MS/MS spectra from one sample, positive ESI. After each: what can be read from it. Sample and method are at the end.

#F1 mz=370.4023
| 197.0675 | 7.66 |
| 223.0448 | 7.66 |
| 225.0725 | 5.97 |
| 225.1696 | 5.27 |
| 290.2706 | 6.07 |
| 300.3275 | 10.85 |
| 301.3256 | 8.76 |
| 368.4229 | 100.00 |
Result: Tentative composition C24H52NO+. This scan alone may not settle the call. Much of the strong signal is not assigned to this ion. tR 12.1 min.

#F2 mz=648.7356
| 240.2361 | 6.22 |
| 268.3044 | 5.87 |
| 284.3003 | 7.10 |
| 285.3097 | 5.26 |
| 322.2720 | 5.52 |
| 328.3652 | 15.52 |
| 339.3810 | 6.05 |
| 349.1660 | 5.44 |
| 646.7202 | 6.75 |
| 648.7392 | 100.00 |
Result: Tentative composition C45H94N+. This scan alone may not settle the call. tR 11.6 min.

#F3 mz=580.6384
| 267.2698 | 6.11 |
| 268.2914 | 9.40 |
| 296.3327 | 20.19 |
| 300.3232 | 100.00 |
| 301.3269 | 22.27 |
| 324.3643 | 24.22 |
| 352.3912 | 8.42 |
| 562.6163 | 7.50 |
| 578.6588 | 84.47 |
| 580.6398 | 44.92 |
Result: Tentative composition C39H82NO+. This scan alone may not settle the call. tR 11.7 min.

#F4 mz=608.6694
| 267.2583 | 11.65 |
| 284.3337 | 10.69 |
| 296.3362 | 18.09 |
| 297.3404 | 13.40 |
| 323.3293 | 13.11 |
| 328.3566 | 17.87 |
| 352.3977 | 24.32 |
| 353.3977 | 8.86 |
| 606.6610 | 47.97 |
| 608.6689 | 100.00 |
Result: Tentative composition C41H86NO+. tR 11.7 min.

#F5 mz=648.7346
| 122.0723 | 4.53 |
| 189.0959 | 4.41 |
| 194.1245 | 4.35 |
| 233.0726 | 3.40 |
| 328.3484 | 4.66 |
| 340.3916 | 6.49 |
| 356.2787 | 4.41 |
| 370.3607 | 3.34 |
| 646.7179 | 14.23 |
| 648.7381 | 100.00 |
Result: Tentative composition C45H94N+. This scan alone may not settle the call. tR 11.6 min.

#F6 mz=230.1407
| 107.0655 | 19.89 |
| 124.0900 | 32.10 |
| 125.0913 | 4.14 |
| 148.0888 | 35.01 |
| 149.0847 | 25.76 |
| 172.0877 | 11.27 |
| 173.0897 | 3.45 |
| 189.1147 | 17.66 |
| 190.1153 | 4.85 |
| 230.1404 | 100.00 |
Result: Ion formula C12H16N5+; adduct and structure open. This scan alone may not settle the call. tR 12.3 min.

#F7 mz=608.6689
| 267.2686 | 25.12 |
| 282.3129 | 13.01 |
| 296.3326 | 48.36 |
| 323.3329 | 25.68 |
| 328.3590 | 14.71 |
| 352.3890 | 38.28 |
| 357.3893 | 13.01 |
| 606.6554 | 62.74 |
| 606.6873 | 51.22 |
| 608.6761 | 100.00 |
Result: Tentative composition C41H86NO+. tR 12.1 min.

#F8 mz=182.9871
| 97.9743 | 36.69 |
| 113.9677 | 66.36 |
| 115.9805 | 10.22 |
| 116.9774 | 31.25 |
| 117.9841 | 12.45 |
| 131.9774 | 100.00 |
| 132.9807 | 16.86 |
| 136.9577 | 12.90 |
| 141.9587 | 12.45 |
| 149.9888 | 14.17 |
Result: Likely inorganic or metal-containing ion. Estimated probability 0.80. tR 12.7 min.

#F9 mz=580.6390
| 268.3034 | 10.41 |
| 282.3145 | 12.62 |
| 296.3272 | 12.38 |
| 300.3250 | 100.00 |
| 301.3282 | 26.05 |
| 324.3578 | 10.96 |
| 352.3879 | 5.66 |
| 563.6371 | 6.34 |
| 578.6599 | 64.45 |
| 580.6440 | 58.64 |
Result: Tentative composition C39H82NO+. This scan alone may not settle the call. tR 11.8 min.

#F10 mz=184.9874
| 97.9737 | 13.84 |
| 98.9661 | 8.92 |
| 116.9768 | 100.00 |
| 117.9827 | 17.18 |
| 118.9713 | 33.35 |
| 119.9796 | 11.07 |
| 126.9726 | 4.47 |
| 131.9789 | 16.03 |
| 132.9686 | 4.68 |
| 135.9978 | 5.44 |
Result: Likely inorganic or metal-containing ion. Estimated probability 0.80. tR 12.4 min.

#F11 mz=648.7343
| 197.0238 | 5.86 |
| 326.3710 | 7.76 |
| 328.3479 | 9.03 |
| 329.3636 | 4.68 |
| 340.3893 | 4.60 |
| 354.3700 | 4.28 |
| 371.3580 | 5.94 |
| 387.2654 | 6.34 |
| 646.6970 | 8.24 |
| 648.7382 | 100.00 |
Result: Tentative composition C45H94N+. This scan alone may not settle the call. tR 11.6 min.

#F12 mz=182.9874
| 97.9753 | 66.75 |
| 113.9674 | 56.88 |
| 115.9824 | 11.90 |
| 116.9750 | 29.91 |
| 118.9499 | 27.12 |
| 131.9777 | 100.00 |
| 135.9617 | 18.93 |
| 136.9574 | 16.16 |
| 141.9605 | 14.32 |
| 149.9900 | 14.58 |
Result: Likely inorganic or metal-containing ion. Estimated probability 0.80. tR 12.9 min.

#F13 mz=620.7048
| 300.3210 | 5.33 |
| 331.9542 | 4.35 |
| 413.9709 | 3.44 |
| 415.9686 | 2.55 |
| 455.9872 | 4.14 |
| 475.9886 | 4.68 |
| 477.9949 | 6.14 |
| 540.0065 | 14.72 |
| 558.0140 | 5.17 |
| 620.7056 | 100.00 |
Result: Likely inorganic or metal-containing ion. Estimated probability 0.80. tR 12.1 min.

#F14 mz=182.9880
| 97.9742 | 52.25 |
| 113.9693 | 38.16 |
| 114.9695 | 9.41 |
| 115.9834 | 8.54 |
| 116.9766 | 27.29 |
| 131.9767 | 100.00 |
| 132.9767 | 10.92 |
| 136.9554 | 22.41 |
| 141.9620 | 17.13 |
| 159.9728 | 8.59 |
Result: Likely inorganic or metal-containing ion. Estimated probability 0.80. tR 12.7 min.

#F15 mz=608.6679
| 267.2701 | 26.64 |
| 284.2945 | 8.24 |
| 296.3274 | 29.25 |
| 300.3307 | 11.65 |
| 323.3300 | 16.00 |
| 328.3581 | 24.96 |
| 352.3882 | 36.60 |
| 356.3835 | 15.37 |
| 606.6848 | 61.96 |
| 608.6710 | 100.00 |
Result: Ion formula C41H86NO+; adduct and structure open. This scan alone may not settle the call. tR 12.0 min.

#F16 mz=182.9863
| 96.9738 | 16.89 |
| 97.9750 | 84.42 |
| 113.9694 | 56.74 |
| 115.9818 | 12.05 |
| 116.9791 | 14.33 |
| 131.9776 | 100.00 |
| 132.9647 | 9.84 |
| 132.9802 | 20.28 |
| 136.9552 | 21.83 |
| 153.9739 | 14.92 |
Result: Likely inorganic or metal-containing ion. Estimated probability 0.80. tR 12.8 min.

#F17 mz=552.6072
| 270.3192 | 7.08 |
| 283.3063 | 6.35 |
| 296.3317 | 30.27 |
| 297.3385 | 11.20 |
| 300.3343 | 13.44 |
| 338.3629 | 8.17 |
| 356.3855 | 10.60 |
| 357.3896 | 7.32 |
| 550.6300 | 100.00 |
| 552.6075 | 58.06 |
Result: Tentative composition C37H78NO+. This scan alone may not settle the call. tR 12.0 min.

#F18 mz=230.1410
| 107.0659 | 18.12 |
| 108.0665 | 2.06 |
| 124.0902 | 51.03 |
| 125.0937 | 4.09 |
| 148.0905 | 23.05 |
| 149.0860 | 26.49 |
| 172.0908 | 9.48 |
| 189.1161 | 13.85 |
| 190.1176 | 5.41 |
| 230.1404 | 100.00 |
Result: Tentative composition C12H16N5+. This scan alone may not settle the call. Much of the strong signal is not assigned to this ion. tR 12.3 min.

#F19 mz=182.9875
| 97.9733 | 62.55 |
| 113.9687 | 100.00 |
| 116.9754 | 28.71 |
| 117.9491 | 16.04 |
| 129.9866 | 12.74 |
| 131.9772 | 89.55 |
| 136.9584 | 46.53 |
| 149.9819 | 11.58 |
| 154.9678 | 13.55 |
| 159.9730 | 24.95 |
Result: Likely inorganic or metal-containing ion. Estimated probability 0.80. tR 12.8 min.

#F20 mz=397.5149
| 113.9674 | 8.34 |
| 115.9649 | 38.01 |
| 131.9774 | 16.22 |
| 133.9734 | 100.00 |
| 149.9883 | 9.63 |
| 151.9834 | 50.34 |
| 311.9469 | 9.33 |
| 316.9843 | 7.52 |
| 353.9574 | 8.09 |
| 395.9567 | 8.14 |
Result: Likely inorganic or metal-containing ion. Estimated probability 0.80. tR 12.9 min.

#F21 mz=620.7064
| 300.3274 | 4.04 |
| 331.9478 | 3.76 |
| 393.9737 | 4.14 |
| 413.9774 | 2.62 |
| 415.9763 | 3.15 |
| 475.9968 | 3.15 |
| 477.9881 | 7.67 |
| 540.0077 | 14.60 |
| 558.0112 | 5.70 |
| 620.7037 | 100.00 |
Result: Likely inorganic or metal-containing ion. Estimated probability 0.80. tR 12.0 min.

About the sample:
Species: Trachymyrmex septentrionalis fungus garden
Mass spectrometer: maXis
Study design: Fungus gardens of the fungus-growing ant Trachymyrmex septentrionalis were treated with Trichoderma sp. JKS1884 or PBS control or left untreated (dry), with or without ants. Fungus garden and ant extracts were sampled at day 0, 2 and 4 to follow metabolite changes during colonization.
This injection: time: day 0; treatment: untreated (dry); extract: dichloromethane:methanol 2:1; material: fungus garden
Study: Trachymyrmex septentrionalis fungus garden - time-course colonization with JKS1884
Tags: Fungal garden, Ants, Trachymyrmex septentrionalis, Fungus-growing ants, Trichoderma sp.
Accession: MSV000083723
